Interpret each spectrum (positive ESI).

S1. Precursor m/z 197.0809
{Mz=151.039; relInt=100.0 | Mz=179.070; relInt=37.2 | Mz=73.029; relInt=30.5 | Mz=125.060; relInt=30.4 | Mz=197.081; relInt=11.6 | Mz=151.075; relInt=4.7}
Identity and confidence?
Tentatively beta-Hydroxypropiovanillone, COc1cc(C(=O)CCO)ccc1O (C10H12O4, [M+H]+). Class: Organooxygen compounds. RT 1.9 min.
Possible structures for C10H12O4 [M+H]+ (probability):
  beta-Hydroxypropiovanillone, COc1cc(C(=O)CCO)ccc1O 0.57
  3-hydroxy-1-(3-hydroxy-4-methoxyphenyl)propan-1-one, COc1ccc(C(=O)CCO)cc1O 0.03
  not listed 0.40

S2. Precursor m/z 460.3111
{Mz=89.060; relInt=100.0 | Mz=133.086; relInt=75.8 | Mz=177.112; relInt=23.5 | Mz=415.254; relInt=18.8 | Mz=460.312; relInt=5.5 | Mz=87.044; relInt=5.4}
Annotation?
Tentatively PEG-10EO, CCOCCOCCOCCOCCOCCOCCOCCOCCOCCO (C20H42O10, [M+NH4]+). Class: Organooxygen compounds. RT 2.1 min.
Possible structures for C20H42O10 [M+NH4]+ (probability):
  PEG-10EO, CCOCCOCCOCCOCCOCCOCCOCCOCCOCCO 0.55
  not listed 0.45

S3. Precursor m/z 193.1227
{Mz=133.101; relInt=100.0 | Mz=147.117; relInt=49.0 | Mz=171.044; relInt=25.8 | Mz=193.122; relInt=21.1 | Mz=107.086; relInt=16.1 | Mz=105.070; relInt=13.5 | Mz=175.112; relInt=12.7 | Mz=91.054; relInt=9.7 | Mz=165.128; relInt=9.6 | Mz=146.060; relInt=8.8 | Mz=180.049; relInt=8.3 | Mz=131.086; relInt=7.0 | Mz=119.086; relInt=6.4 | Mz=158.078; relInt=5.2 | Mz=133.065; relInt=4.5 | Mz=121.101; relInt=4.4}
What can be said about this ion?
Likely Jasmonic acid, CCC=CCC1C(=O)CCC1CC(=O)O (C12H18O3, [M+H-H2O]+). RT 2.2 min.
Possible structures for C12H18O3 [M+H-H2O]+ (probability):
  Jasmonic acid, CCC=CCC1C(=O)CCC1CC(=O)O 0.74
  not listed 0.26

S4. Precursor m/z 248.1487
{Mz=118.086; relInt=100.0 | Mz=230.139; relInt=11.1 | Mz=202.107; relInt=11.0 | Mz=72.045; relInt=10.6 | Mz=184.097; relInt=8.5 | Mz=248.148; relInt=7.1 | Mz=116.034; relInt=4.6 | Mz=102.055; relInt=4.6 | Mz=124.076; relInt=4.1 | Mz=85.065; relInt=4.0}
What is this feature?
Likely CCOC(=O)CCNC(=O)C(O)C(C)(C)CO (C11H21NO5, [M+H]+). Class: Carboxylic acids and derivatives. RT 2.1 min.
Possible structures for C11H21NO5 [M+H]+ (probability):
  CCOC(=O)CCNC(=O)C(O)C(C)(C)CO 0.74
  not listed 0.26

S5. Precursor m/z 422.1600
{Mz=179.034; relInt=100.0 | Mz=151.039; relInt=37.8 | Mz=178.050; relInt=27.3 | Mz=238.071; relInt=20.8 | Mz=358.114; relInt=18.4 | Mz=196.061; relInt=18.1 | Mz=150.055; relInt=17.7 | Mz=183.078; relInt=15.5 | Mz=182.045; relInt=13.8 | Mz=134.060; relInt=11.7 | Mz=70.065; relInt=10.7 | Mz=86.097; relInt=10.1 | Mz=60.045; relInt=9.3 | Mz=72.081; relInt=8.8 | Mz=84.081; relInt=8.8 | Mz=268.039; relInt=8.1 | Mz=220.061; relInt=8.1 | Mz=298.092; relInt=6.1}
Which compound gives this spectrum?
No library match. Formula: undetermined. Small ions: 86.097 C5H12N+, 84.081 C5H10N+, 72.081 C4H10N+, 70.065 C4H8N+, 60.045 C2H6NO+. RT 1.7 min.

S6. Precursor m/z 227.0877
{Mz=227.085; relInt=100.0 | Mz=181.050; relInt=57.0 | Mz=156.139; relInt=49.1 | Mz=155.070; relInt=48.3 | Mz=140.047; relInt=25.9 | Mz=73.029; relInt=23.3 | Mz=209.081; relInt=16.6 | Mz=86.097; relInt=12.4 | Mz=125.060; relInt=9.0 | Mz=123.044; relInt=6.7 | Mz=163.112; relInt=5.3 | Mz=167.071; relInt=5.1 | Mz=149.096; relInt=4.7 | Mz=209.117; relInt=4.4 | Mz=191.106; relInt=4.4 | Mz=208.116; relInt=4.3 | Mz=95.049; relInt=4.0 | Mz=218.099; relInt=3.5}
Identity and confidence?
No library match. Formula: undetermined. Small ions: 73.029 C3H5O2+. RT 2.0 min.

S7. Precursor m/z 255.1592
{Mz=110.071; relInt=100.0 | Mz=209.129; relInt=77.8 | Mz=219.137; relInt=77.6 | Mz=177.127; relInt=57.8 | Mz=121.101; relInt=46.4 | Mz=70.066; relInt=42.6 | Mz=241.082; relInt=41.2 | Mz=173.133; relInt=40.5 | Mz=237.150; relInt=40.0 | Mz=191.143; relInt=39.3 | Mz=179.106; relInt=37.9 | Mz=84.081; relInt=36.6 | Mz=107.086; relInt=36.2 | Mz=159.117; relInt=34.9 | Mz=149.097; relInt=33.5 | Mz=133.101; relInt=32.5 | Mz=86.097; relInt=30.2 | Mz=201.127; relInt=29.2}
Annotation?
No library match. Formula: undetermined. Losses from the precursor: H2O to 237.150, 2 H2O to 219.137, 3 H2O to 201.127, CH2O2 + H2O to 191.143. Small ions: 149.097 C10H13O+, 133.101 C10H13+, 107.086 C8H11+, 84.081 C5H10N+, 70.066 C4H8N+. RT 1.7 min.

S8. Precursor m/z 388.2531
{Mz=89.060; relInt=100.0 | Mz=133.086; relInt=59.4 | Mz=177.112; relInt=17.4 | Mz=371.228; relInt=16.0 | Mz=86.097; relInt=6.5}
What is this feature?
Likely Octaethylene glycol, OCCOCCOCCOCCOCCOCCOCCOCCO (C16H34O9, [M+NH4]+). Class: Organooxygen compounds. RT 2.1 min.
Possible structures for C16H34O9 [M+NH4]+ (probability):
  Octaethylene glycol, OCCOCCOCCOCCOCCOCCOCCOCCO 0.74
  not listed 0.26

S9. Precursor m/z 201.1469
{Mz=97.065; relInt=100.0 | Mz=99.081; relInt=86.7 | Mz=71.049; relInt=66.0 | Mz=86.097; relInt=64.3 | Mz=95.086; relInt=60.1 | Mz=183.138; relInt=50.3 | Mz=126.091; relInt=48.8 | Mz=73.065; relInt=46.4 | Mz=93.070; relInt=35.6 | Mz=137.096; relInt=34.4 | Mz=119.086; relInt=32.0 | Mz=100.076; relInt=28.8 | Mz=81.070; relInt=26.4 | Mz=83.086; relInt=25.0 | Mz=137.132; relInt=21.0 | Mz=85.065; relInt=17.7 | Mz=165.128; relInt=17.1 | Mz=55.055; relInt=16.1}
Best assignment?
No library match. Formula: undetermined. Small ions: 95.086 C7H11+, 83.086 C6H11+, 81.070 C6H9+, 73.065 C4H9O+, 71.049 C4H7O+. RT 1.9 min.

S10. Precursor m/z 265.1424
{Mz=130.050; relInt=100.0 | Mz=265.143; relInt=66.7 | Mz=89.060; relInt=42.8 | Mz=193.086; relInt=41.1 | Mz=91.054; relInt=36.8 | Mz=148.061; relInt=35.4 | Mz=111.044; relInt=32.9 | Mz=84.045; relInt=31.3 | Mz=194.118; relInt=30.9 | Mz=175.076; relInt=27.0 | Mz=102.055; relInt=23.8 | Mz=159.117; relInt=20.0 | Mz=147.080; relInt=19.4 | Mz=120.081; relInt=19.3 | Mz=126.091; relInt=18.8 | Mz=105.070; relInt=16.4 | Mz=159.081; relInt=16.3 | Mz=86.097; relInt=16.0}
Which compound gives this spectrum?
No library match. Formula: undetermined. Small ions: 159.117 C12H15+, 102.055 C4H8NO2+, 91.054 C7H7+, 89.060 C4H9O2+, 84.045 C4H6NO+. RT 2.1 min.

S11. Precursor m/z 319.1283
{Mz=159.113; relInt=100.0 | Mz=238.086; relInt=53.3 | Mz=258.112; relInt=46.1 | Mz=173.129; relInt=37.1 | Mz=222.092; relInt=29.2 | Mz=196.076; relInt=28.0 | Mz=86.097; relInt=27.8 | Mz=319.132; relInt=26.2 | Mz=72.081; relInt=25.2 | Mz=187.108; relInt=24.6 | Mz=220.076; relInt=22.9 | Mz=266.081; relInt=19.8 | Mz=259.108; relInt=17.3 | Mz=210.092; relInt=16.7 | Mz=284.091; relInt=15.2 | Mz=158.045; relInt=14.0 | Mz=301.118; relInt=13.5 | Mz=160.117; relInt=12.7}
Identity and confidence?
The ion is C16H19N2O5+. A better scan would help confirm this. RT 1.7 min.

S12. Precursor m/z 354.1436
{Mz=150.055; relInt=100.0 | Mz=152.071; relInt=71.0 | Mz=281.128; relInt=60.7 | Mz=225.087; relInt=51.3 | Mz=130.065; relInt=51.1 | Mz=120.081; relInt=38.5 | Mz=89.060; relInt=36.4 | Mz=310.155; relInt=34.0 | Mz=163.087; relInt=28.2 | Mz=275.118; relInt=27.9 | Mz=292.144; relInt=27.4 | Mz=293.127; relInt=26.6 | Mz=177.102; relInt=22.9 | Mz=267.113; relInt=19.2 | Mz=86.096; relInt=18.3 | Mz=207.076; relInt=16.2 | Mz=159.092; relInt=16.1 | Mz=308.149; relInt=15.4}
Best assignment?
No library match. Candidate ion formulas, none certain: C19H20N3O4+ (score 0.08, explains 97%). Losses from the precursor: CO2 to 310.155. Small ions: 159.092 C10H11N2+, 130.065 C9H8N+, 120.081 C8H10N+, 89.060 C4H9O2+, 86.096 C5H12N+. RT 2.2 min.

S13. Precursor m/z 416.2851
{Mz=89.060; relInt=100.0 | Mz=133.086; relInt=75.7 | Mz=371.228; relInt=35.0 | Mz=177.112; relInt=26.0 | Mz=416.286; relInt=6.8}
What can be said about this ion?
Ion C18H42NO9+, likely [M+NH4]+ of C18H38O9; structure open. Class: Organooxygen compounds. RT 1.9 min.
Possible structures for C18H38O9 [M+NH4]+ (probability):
  3,6,9,12,15,18,21,24-octaoxahexacosan-1-ol, CCOCCOCCOCCOCCOCCOCCOCCOCCO 0.41
  not listed 0.59

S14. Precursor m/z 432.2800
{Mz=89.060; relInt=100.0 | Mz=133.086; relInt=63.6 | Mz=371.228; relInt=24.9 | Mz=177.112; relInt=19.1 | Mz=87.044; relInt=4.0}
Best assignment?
Likely Nonaethylene glycol, OCCOCCOCCOCCOCCOCCOCCOCCOCCO (C18H38O10, [M+NH4]+). Class: Organooxygen compounds. RT 1.9 min.
Possible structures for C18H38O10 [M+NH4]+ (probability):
  Nonaethylene glycol, OCCOCCOCCOCCOCCOCCOCCOCCOCCO 0.87
  not listed 0.13

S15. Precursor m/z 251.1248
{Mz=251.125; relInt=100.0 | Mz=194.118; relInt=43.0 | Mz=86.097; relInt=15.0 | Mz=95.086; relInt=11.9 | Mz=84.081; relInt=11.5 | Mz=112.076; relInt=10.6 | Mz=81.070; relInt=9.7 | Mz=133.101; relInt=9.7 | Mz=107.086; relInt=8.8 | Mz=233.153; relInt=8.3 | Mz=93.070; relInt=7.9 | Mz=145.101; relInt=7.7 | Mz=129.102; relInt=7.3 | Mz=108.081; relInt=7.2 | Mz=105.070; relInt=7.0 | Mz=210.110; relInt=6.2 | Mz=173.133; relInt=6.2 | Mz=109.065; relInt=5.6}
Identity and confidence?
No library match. Formula: undetermined. Small ions: 107.086 C8H11+, 95.086 C7H11+, 86.097 C5H12N+, 84.081 C5H10N+, 81.070 C6H9+. RT 1.9 min.

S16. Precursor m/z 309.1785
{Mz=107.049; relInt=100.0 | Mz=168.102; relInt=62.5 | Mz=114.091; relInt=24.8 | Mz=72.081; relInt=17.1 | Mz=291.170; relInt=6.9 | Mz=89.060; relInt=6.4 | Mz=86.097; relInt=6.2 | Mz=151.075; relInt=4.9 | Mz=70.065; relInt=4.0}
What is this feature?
Ion C16H25N2O4+, likely [M+H]+ of C16H24N2O4; structure open. Class: Carboxylic acids and derivatives. RT 1.8 min.
Possible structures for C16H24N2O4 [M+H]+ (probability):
  CC(=O)NC(C(=O)NC(CO)Cc1ccc(O)cc1)C(C)C (in silico) 0.19
  not listed 0.81

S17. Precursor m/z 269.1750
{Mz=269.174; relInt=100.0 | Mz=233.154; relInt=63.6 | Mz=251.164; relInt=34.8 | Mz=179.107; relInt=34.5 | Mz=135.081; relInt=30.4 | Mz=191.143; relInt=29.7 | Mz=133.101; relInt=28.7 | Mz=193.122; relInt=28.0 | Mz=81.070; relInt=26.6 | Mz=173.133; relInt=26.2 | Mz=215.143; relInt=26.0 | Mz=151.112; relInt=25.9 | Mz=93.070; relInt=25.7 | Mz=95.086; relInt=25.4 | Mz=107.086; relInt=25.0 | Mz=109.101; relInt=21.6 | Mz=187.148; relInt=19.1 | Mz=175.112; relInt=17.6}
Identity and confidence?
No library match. Formula: undetermined. Losses from the precursor: H2O to 251.164, 2 H2O to 233.154, 3 H2O to 215.143. Small ions: 133.101 C10H13+, 107.086 C8H11+, 95.086 C7H11+, 93.070 C7H9+, 81.070 C6H9+. RT 1.9 min.

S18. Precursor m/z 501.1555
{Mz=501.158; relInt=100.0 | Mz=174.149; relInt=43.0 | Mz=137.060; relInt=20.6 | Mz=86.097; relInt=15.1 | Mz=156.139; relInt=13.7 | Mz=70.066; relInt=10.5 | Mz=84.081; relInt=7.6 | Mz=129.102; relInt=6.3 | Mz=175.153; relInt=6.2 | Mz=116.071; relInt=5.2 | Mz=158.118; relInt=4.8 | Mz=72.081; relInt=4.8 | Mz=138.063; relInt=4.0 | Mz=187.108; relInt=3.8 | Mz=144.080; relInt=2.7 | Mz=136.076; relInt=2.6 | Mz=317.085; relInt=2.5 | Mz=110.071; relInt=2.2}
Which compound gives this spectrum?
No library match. Candidate ion formulas, none certain: C17H29N2O15+ (score 0.25, explains 92%). Small ions: 116.071 C5H10NO2+, 86.097 C5H12N+, 84.081 C5H10N+, 72.081 C4H10N+, 70.066 C4H8N+. RT 1.7 min.

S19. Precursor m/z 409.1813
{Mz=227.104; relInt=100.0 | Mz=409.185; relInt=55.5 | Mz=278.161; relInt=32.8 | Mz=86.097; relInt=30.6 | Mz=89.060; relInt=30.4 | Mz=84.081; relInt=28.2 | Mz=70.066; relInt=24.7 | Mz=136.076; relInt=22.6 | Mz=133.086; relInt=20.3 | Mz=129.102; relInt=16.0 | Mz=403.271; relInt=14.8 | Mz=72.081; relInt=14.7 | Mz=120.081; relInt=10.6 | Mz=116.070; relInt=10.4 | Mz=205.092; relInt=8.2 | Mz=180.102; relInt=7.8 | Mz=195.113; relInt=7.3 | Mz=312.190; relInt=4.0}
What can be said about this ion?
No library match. Formula: undetermined. Small ions: 89.060 C4H9O2+, 86.097 C5H12N+, 84.081 C5H10N+, 72.081 C4H10N+, 70.066 C4H8N+. RT 2.1 min.

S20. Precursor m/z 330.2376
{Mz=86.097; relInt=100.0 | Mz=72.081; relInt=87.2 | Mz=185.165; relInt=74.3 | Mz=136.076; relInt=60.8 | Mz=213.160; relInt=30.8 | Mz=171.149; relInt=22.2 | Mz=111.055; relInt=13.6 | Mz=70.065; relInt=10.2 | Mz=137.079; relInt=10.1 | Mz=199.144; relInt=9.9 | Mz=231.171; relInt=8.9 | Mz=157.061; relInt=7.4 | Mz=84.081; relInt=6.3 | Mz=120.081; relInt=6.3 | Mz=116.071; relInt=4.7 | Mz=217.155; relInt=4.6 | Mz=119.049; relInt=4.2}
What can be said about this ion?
Ion C16H32N3O4+, likely [M+H]+ of C16H31N3O4; structure open. RT 2.0 min.
Possible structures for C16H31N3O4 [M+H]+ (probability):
  Leu-Val-Val, CC(C)CC(N)C(=O)NC(C(=O)NC(C(=O)O)C(C)C)C(C)C 0.11
  Ile-Val-Val, CCC(C)C(N)C(=O)NC(C(=O)NC(C(=O)O)C(C)C)C(C)C 0.05
  Val-Ile-Val, CCC(C)C(NC(=O)C(N)C(C)C)C(=O)NC(C(=O)O)C(C)C 0.05
  Val-Leu-Val, CC(C)CC(NC(=O)C(N)C(C)C)C(=O)NC(C(=O)O)C(C)C 0.03
  not listed 0.76

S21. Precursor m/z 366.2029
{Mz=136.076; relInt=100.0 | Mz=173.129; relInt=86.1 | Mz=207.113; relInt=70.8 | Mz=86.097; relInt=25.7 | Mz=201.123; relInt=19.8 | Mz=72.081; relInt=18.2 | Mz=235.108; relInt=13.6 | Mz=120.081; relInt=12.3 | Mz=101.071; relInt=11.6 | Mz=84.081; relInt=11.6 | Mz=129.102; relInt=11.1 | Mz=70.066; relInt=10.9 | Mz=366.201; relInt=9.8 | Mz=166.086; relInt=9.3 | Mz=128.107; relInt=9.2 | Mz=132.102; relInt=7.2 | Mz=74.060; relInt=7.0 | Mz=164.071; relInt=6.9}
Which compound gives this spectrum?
Tentatively Thr-Val-Phe, CC(C)C(NC(=O)C(N)C(C)O)C(=O)NC(Cc1ccccc1)C(=O)O or a related isomer (C18H27N3O5, [M+H]+). Class: Polypeptides. RT 2.1 min.
Possible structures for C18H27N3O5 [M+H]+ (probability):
  Thr-Val-Phe, CC(C)C(NC(=O)C(N)C(C)O)C(=O)NC(Cc1ccccc1)C(=O)O 0.57
  Val-Thr-Phe, CC(C)C(N)C(=O)NC(C(=O)NC(Cc1ccccc1)C(=O)O)C(C)O 0.03
  not listed 0.40

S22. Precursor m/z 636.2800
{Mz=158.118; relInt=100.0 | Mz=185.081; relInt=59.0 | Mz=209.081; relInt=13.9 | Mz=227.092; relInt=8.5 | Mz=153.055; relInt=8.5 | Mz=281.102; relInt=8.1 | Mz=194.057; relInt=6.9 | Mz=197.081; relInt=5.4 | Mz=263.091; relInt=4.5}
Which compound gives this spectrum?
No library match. Candidate ion formulas, none certain: C35H42NO10+ (score 0.11, explains 94%). RT 1.8 min.

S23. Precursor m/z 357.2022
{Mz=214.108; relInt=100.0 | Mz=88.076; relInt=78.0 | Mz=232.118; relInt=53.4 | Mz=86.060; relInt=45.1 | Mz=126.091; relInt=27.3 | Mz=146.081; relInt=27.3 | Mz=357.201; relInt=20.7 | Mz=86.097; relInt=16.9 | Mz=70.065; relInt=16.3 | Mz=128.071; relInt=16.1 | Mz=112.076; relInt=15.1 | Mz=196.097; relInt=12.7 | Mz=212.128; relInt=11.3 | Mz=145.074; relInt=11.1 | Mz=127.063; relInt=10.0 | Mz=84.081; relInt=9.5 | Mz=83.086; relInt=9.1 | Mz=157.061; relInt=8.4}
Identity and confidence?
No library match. Candidate ion formulas, none certain: C17H29N2O6+ (score 0.42, explains 100%). Small ions: 146.081 C6H12NO3+, 88.076 C4H10NO+, 86.097 C5H12N+, 86.060 C4H8NO+, 70.065 C4H8N+. RT 2.0 min.

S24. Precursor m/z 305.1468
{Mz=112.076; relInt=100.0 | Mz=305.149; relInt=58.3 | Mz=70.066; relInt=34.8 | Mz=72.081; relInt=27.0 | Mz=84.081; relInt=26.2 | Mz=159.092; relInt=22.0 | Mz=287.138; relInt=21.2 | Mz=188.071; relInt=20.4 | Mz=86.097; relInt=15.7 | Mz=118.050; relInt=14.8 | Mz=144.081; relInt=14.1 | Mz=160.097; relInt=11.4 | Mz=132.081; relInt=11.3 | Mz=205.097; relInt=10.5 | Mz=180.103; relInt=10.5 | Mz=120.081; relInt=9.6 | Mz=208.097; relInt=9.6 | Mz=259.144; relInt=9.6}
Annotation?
Tentative composition C14H22N2NaO4+. RT 1.9 min.

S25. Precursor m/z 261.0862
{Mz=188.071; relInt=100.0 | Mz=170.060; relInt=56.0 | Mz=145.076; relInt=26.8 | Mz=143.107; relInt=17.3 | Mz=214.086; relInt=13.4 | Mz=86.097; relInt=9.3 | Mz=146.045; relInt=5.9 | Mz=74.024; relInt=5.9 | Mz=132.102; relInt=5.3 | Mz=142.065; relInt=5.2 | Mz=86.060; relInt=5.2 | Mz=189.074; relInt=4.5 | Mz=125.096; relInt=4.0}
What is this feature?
Tentatively O=C(O)C1Cc2c([nH]c3ccccc23)C(C(=O)O)N1 (C13H12N2O4, [M+H]+). RT 1.6 min.
Possible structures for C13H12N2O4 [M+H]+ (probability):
  O=C(O)C1Cc2c([nH]c3ccccc23)C(C(=O)O)N1 0.70
  not listed 0.30

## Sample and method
Sample origin: Homo sapiens
Acquired on: Q Exactive
Material: feces
Clinical group: healthy
Method: C18 positive ESI, Q Exactive
Extract: ethanol-water (9:1)
Study: Amerindians UrbanizationGradient
